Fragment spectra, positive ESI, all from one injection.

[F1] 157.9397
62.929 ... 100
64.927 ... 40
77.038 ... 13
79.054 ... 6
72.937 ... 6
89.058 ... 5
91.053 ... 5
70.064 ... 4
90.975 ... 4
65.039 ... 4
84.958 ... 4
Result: Reads as inorganic or metal-containing ion. (p = 0.80). Observed at 9.2 min.

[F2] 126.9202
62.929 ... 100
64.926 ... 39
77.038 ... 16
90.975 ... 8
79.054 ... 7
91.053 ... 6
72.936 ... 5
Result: Reads as inorganic or metal-containing ion. (p = 0.80). Observed at 9.4 min.

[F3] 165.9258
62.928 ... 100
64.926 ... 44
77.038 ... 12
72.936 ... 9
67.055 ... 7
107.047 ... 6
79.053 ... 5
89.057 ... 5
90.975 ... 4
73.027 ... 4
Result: Reads as inorganic or metal-containing ion. (p = 0.80). Observed at 9.2 min.

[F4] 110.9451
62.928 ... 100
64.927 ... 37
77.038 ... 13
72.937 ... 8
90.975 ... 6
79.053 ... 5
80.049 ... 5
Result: Reads as inorganic or metal-containing ion. (p = 0.80). Observed at 9.4 min.

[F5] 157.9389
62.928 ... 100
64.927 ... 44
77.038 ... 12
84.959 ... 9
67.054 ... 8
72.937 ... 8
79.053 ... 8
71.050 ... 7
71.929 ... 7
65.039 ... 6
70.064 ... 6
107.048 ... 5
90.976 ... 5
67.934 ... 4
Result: Reads as inorganic or metal-containing ion. (p = 0.80). Observed at 9.1 min.

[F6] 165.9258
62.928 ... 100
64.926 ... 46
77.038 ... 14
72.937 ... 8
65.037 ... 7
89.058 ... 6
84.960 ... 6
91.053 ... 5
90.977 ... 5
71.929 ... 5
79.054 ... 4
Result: Reads as inorganic or metal-containing ion. (p = 0.80). Observed at 9.1 min.

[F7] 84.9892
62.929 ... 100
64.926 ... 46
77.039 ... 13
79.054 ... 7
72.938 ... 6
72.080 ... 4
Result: Reads as inorganic or metal-containing ion. (p = 0.80). Observed at 9.3 min.

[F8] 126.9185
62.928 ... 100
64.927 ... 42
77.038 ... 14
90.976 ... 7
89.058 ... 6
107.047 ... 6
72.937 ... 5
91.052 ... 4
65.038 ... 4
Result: Reads as inorganic or metal-containing ion. (p = 0.80). Observed at 9.4 min.

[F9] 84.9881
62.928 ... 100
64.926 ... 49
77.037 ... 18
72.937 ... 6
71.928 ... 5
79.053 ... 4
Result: Reads as inorganic or metal-containing ion. (p = 0.80). Observed at 9.3 min.

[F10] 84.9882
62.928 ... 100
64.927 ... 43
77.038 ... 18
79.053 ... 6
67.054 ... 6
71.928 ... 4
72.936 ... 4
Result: Reads as inorganic or metal-containing ion. (p = 0.80). Observed at 9.2 min.

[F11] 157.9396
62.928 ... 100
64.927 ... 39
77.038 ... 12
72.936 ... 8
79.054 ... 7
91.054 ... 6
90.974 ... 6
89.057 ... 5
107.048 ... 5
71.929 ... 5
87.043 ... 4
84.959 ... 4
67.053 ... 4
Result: Reads as inorganic or metal-containing ion. (p = 0.80). Observed at 9.3 min.

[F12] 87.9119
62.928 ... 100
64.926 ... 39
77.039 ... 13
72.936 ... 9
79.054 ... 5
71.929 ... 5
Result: Reads as inorganic or metal-containing ion. (p = 0.80). Observed at 9.3 min.

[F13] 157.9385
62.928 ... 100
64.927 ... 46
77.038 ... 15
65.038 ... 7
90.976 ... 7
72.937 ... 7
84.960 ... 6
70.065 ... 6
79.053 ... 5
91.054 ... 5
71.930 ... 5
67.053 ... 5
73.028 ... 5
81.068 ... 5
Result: Reads as inorganic or metal-containing ion. (p = 0.80). Observed at 9.2 min.

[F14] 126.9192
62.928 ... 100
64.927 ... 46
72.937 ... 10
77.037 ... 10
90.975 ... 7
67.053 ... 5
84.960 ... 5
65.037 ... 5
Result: Reads as inorganic or metal-containing ion. (p = 0.80). Observed at 9.4 min.

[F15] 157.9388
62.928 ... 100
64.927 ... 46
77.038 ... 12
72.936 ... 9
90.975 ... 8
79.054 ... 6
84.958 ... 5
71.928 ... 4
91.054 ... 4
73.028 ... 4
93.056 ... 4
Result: Reads as inorganic or metal-containing ion. (p = 0.80). Observed at 9.2 min.

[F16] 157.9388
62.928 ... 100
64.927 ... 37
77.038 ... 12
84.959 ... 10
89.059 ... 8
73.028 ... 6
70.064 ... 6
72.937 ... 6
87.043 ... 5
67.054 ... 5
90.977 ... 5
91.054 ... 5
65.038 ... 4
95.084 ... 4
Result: Reads as inorganic or metal-containing ion. (p = 0.80). Observed at 9.0 min.

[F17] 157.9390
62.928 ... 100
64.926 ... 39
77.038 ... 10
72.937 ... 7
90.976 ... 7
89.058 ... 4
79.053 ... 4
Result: Reads as inorganic or metal-containing ion. (p = 0.80). Observed at 9.2 min.

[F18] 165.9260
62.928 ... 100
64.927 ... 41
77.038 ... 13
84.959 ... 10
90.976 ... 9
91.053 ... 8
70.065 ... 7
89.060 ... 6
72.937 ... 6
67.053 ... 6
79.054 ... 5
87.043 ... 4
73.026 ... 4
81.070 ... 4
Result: Reads as inorganic or metal-containing ion. (p = 0.80). Observed at 9.1 min.

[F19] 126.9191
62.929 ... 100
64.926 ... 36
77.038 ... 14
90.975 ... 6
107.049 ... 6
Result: Reads as inorganic or metal-containing ion. A better scan would help confirm this. (p = 0.77). Observed at 9.4 min.

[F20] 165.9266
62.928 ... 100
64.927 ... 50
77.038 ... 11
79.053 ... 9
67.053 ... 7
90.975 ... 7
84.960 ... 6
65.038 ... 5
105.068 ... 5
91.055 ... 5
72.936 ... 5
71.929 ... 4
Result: Reads as inorganic or metal-containing ion. (p = 0.80). Observed at 9.1 min.

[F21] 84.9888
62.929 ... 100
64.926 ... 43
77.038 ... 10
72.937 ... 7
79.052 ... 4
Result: Reads as inorganic or metal-containing ion. (p = 0.80). Observed at 9.2 min.

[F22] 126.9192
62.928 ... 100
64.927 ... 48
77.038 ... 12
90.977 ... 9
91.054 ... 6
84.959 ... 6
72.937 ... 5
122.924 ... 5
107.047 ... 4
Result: Reads as inorganic or metal-containing ion. (p = 0.80). Observed at 9.4 min.

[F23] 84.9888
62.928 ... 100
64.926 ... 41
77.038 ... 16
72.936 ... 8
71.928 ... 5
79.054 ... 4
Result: Reads as inorganic or metal-containing ion. (p = 0.80). Observed at 9.3 min.

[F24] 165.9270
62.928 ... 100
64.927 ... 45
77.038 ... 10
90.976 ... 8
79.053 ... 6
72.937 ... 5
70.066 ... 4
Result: Reads as inorganic or metal-containing ion. (p = 0.80). Observed at 9.3 min.

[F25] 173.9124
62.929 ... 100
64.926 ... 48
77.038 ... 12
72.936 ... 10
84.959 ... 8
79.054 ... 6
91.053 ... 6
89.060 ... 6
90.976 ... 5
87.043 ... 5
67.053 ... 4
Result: Reads as inorganic or metal-containing ion. (p = 0.80). Observed at 9.2 min.

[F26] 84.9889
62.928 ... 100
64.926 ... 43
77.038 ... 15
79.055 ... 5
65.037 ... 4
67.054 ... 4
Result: Reads as inorganic or metal-containing ion. (p = 0.80). Observed at 9.4 min.

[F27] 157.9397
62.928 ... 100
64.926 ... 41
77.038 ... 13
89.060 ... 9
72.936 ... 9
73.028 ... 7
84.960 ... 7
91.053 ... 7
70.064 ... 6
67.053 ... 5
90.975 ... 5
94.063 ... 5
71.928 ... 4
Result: Reads as inorganic or metal-containing ion. (p = 0.80). Observed at 9.0 min.

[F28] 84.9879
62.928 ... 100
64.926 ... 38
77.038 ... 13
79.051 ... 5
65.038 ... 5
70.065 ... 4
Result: Reads as inorganic or metal-containing ion. (p = 0.80). Observed at 9.4 min.

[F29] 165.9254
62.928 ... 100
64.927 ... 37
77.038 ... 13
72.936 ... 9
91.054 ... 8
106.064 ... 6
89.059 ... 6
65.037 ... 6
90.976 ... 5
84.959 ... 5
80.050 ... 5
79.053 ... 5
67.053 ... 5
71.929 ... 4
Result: Reads as inorganic or metal-containing ion. (p = 0.80). Observed at 9.1 min.

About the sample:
Instrument: 6540 Q-TOF LC/MS
Preparation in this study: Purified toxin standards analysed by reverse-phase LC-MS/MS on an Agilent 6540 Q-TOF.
Sample: run type: standard; material: azaspiracid AZA-33
Data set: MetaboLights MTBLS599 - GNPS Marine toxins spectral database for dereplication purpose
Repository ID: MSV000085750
